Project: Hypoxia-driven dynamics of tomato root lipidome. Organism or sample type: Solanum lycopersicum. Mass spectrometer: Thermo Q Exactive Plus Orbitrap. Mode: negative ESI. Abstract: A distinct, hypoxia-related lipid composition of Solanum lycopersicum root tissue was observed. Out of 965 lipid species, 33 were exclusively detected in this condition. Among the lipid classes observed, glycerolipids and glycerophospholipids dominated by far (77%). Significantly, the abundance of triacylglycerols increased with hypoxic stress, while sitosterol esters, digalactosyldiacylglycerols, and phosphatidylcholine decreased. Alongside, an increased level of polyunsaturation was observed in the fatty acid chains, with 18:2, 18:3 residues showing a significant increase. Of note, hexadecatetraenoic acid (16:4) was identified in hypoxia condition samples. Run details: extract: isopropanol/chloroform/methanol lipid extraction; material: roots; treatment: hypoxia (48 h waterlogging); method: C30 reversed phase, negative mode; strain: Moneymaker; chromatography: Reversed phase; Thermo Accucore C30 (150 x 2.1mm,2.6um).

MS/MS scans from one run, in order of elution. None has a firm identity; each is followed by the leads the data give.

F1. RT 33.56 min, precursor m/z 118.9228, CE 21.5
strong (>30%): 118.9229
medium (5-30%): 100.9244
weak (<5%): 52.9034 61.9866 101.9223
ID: Likely inorganic or metal-containing ion.

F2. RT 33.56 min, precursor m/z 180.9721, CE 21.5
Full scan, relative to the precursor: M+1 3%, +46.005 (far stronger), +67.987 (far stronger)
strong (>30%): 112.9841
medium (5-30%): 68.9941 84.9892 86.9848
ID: Likely inorganic or metal-containing ion.

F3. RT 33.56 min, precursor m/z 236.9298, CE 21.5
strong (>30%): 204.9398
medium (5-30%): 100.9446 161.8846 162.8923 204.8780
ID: Likely inorganic or metal-containing ion.

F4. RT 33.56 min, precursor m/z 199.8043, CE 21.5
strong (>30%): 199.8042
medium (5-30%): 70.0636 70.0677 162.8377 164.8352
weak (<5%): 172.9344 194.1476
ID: Likely inorganic or metal-containing ion. This scan alone may not settle the call.

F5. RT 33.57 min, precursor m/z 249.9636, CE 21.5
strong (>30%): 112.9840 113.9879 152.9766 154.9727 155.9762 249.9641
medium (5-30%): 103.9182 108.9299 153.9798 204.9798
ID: Likely inorganic or metal-containing ion. The spectrum may be mixed.

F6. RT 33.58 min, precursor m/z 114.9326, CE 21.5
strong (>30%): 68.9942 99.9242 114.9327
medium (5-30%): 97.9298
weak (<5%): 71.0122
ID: Likely inorganic or metal-containing ion. This scan alone may not settle the call. The spectrum may be mixed.

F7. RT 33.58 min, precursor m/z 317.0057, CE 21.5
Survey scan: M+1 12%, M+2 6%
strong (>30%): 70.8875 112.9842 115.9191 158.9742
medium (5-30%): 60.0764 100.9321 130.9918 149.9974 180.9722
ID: Likely inorganic or metal-containing ion.

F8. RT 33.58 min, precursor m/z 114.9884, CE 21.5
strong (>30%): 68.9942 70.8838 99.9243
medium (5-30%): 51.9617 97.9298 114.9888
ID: Likely inorganic or metal-containing ion. This scan alone may not settle the call. The spectrum may be mixed.

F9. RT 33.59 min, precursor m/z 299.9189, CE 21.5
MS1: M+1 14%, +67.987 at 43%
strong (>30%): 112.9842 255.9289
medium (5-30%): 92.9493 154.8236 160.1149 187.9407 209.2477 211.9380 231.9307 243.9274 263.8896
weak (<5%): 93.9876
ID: Likely inorganic or metal-containing ion.

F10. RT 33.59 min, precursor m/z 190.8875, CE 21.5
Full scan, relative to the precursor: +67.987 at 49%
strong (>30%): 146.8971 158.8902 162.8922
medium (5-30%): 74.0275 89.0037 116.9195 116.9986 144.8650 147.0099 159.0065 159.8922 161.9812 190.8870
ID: Likely inorganic or metal-containing ion.

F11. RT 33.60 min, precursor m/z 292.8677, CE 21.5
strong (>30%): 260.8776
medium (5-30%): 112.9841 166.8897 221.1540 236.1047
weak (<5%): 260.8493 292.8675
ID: Likely inorganic or metal-containing ion.

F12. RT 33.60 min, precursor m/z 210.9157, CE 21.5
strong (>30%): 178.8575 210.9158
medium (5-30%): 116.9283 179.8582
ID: Likely inorganic or metal-containing ion. The spectrum may be mixed.

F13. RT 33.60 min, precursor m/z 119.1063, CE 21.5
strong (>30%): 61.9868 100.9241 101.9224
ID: Likely inorganic or metal-containing ion. This scan alone may not settle the call. The spectrum may be mixed.

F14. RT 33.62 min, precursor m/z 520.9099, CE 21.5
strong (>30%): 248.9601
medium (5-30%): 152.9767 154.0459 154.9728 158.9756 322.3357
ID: Likely inorganic or metal-containing ion.

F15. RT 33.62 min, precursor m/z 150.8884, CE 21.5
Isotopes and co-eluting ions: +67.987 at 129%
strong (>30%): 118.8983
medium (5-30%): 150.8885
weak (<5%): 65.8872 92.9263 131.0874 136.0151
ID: Likely inorganic or metal-containing ion. This scan alone may not settle the call.
